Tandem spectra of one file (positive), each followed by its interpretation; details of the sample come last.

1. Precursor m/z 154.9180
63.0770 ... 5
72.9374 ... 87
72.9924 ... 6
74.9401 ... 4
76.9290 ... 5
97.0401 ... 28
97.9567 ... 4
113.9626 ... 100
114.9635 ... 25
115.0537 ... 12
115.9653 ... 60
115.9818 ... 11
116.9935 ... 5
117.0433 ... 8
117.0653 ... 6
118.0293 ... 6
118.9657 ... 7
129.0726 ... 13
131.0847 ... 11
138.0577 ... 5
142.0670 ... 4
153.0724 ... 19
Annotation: Reads as inorganic or metal-containing ion. RT 4.3 min.

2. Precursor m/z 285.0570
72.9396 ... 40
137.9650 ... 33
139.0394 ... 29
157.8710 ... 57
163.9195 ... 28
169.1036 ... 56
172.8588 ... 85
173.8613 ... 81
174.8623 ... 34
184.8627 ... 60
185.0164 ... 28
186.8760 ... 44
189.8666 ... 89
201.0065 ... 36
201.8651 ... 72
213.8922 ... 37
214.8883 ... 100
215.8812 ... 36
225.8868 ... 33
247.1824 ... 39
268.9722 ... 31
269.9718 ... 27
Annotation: Reads as inorganic or metal-containing ion. RT 4.3 min.

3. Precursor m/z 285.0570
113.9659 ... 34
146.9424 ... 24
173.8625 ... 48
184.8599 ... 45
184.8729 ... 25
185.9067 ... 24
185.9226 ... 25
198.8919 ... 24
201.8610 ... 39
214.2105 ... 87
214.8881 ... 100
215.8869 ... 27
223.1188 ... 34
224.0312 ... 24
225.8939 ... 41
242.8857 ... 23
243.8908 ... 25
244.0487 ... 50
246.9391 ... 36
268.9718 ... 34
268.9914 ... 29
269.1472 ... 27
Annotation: Reads as inorganic or metal-containing ion. RT 4.3 min.

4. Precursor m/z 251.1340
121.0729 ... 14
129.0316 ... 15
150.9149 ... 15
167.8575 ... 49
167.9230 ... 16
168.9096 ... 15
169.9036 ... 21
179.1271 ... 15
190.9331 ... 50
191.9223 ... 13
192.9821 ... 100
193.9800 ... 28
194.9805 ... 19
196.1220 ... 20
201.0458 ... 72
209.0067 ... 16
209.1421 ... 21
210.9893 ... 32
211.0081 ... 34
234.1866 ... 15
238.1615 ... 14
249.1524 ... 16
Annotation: Unknown. RT 4.3 min.

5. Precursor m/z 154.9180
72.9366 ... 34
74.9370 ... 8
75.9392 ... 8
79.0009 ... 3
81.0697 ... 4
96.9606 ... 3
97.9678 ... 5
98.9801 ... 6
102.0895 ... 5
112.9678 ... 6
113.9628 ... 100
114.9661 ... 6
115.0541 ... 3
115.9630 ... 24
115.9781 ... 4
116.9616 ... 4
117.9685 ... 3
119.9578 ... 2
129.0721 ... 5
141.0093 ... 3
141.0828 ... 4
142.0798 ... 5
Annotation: Reads as inorganic or metal-containing ion. RT 4.3 min.

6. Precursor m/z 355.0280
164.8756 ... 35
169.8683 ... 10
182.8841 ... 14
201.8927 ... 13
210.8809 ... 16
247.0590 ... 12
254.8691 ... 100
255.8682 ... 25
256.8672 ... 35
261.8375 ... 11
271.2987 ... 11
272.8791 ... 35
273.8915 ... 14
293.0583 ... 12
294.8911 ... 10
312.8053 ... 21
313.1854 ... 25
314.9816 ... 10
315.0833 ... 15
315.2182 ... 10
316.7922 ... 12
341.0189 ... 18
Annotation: Reads as inorganic or metal-containing ion. RT 4.3 min.

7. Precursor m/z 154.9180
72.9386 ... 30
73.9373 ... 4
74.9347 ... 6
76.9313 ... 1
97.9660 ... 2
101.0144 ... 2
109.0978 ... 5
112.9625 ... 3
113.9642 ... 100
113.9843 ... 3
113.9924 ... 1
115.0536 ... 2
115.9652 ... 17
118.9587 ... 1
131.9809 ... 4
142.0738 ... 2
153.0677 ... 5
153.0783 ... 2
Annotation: Reads as inorganic or metal-containing ion. RT 4.3 min.

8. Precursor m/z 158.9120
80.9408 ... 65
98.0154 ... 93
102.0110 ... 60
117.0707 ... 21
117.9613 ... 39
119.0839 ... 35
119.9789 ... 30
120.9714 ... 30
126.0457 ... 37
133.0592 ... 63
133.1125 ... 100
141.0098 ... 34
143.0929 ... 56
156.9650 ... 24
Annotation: Not annotated. RT 4.3 min.

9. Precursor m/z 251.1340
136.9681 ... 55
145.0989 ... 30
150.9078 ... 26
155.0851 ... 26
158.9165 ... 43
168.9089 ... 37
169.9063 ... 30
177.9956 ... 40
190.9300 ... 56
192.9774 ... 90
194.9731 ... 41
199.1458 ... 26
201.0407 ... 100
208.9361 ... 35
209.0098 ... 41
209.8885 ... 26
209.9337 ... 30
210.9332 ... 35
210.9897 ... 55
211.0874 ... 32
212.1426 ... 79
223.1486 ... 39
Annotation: Not annotated. RT 4.2 min.

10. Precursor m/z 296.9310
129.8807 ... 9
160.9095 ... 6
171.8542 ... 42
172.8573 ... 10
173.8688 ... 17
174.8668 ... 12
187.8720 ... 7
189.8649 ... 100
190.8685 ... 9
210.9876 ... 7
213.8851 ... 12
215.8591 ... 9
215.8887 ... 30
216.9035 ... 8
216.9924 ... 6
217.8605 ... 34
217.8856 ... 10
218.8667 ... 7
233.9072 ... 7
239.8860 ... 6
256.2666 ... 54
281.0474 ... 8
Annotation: Reads as inorganic or metal-containing ion. RT 4.3 min.

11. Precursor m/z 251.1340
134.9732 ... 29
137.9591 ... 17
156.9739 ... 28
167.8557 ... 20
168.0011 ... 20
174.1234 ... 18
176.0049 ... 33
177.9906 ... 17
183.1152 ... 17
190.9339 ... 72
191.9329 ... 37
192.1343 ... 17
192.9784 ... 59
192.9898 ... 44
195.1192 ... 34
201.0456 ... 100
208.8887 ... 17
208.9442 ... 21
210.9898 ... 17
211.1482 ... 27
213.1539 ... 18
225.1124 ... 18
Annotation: Unknown. RT 4.3 min.

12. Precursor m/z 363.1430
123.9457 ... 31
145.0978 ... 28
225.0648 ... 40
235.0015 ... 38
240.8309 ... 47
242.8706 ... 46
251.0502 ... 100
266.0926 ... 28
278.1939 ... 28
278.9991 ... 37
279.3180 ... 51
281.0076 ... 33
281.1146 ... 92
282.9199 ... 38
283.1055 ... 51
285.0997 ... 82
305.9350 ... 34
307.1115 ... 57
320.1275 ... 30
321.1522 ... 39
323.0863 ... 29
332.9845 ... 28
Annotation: Unknown. RT 4.2 min.

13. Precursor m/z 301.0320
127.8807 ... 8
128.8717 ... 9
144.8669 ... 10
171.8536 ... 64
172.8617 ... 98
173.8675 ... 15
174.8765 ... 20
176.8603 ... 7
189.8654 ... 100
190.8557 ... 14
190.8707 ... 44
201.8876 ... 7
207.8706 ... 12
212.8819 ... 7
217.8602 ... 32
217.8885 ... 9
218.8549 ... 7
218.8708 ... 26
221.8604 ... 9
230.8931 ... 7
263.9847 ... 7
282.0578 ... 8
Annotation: Reads as inorganic or metal-containing ion. RT 4.3 min.

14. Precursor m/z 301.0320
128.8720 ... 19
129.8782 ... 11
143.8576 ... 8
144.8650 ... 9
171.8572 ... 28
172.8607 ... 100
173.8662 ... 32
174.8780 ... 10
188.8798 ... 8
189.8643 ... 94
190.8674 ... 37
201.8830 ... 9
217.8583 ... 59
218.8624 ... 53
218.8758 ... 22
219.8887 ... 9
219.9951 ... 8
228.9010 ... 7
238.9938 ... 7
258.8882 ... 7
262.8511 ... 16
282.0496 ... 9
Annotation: Reads as inorganic or metal-containing ion. RT 4.3 min.

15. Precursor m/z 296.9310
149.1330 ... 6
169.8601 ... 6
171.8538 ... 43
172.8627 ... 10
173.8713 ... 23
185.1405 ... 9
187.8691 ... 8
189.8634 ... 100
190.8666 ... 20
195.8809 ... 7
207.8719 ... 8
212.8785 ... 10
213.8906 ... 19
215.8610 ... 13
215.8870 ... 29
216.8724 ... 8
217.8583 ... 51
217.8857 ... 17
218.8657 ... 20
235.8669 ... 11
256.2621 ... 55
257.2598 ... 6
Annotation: Reads as inorganic or metal-containing ion. RT 4.3 min.

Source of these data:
Acquired on: Xevo TQ MS
This injection: run type: blank
Study: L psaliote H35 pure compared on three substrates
